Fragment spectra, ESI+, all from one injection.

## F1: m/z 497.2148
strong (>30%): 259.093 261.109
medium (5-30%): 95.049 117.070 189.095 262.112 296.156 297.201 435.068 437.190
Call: Ion formula probably C26H34NaO8+. RT 252 s.
Peak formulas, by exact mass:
- 95.049 C6H7O+
- 117.070 C9H9+
- 437.190 C24H30NaO6+ (loss of C2H4O2)

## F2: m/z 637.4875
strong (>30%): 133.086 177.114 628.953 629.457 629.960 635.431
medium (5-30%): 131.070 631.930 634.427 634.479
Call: Ion formula probably C34H69O10+. This ion alone may not settle the call. RT 494 s.

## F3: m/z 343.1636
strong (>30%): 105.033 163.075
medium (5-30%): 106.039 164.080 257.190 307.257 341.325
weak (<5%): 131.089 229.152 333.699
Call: Ion formula probably C19H23N2O4+. This scan alone may not settle the call. RT 418 s.
Peak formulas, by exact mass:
- 105.033 C7H5O+
- 163.075 C10H11O2+

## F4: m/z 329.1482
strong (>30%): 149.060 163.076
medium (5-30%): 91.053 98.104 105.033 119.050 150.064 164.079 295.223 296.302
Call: Ion formula probably C18H21N2O4+. This scan alone may not settle the call. RT 341 s.
Peak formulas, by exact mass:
- 91.053 C7H7+
- 105.033 C7H5O+
- 119.050 C8H7O+
- 149.060 C9H9O2+
- 163.076 C10H11O2+

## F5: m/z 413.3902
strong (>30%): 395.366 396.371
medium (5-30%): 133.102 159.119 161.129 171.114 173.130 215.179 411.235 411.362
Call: Ion formula probably C28H49N2+. RT 412 s.

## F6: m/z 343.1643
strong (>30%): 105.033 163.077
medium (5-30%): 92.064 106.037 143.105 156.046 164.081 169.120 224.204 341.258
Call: Ion formula probably C19H23N2O4+. RT 326 s.

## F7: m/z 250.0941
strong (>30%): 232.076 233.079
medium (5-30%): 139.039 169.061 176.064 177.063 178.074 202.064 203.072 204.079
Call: Likely metal adduct ion. RT 440 s.

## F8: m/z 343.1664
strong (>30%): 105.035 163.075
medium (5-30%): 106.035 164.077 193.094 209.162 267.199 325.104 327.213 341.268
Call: Ion formula probably C19H23N2O4+. RT 203 s.
Peak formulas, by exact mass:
- 105.035 C7H5O+
- 163.075 C10H11O2+
- 193.094 C10H13N2O2+

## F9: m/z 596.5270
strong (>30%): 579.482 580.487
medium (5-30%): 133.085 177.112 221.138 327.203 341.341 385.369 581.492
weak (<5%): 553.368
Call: Ion formula probably C36H70NO5+. RT 516 s.

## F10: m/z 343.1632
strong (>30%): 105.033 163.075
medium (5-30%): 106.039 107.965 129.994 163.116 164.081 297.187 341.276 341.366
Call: Ion formula probably C19H23N2O4+. This scan alone may not settle the call. RT 583 s.
Peak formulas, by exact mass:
- 105.033 C7H5O+
- 163.075 C10H11O2+

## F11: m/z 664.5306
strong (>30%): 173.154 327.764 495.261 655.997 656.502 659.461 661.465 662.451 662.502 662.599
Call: Ion formula probably C36H74NO9+. This scan alone may not settle the call. RT 554 s.

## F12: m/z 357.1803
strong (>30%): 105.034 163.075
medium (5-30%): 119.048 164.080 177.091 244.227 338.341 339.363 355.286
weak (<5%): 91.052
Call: Ion formula probably C20H25N2O4+. RT 381 s.
Peak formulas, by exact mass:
- 91.052 C7H7+
- 105.034 C7H5O+
- 119.048 C8H7O+
- 163.075 C10H11O2+
- 177.091 C11H13O2+

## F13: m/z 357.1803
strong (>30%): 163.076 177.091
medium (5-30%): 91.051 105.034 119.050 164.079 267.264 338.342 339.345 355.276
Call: Ion formula probably C20H25N2O4+. RT 382 s.

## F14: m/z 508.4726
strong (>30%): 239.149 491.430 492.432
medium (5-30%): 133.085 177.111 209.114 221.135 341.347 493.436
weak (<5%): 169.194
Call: Ion formula probably C32H62NO3+. This scan alone may not settle the call. RT 518 s.

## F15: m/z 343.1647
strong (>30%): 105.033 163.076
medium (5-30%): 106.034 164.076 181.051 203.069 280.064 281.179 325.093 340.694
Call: Ion formula probably C19H23N2O4+. RT 200 s.
Peak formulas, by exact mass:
- 105.033 C7H5O+
- 163.076 C10H11O2+
- 203.069 C12H11O3+

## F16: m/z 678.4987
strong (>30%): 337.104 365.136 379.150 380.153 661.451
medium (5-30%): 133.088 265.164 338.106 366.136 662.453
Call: Ion formula probably C36H73NO8P+. This scan alone may not settle the call. RT 384 s.

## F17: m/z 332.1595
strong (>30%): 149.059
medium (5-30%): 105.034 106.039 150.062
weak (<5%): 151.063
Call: Ion formula probably C16H27ClNO4+. This scan alone may not settle the call. RT 584 s.
Ranked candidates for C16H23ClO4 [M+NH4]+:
- O=C(OCCOCCOCCCCCCl)c1ccccc1 (in silico) 0.14
- not listed 0.86
Peak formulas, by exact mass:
- 105.034 C7H5O+
- 149.059 C9H9O2+

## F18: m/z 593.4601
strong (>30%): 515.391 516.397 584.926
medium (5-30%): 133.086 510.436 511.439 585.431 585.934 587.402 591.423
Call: Ion formula probably C32H65O9+. This ion alone may not settle the call. RT 496 s.

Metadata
Organism: Homo sapiens
Acquired on: maXis
Study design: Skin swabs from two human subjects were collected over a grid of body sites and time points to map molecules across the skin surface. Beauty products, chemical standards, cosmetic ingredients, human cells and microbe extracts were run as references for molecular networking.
Material: skin swab
Data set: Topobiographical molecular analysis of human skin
